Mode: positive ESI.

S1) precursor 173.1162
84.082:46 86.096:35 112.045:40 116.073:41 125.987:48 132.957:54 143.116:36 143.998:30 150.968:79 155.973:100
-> No formula scored well. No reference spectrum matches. Retention 50 s.

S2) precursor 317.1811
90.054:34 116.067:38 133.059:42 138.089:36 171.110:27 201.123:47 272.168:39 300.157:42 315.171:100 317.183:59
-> Fragments with one fitting formula: 90.054 C3H8NO2+. No formula scored well. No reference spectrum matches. Retention 50 s.

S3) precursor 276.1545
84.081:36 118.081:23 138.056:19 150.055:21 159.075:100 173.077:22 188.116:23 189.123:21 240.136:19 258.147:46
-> Fragments with one fitting formula: 84.081 C5H10N+. Possible markers: 84.081 (lysine or pipecolate immonium). No formula scored well. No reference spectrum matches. Retention 51 s.

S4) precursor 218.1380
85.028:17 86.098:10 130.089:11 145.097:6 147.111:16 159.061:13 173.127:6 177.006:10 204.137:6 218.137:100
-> Tentative composition C10H20NO4+. Retention 51 s.

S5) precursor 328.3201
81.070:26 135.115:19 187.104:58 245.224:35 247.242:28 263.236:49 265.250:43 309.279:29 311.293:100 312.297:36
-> Likely formula C20H38O2 ([M+NH4]+, ion C20H42NO2+). Some main peaks are unassigned, so the spectrum may be mixed. Retention 52 s.

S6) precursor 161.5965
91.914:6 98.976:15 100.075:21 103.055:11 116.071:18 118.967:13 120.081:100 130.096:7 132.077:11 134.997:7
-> No formula scored well. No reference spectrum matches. Retention 52 s.

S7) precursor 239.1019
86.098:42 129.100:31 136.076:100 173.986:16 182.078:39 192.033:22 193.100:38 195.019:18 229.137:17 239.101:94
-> Tentatively Gly-Tyr, NCC(=O)NC(Cc1ccc(O)cc1)C(=O)O or a related isomer (C11H14N2O4, [M+H]+). Retention 52 s.

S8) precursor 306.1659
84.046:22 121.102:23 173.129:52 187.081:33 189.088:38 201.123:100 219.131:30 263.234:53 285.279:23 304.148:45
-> Fragments with one fitting formula: 121.102 C9H13+. No formula scored well. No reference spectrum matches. Retention 52 s.

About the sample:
Organism: Mus musculus
Instrument: maXis
Study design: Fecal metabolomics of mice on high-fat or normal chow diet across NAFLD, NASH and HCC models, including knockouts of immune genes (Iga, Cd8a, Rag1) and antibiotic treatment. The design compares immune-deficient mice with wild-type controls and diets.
Health: NASH, obesity, HCC
Extract: ethanol-water (9:1)
Genotype: wild type
Strain: C57Bl/6
Material: feces
Antibiotics: none
Method: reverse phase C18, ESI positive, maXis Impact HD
Treatment: high-fat diet
Time: 11 months
Project: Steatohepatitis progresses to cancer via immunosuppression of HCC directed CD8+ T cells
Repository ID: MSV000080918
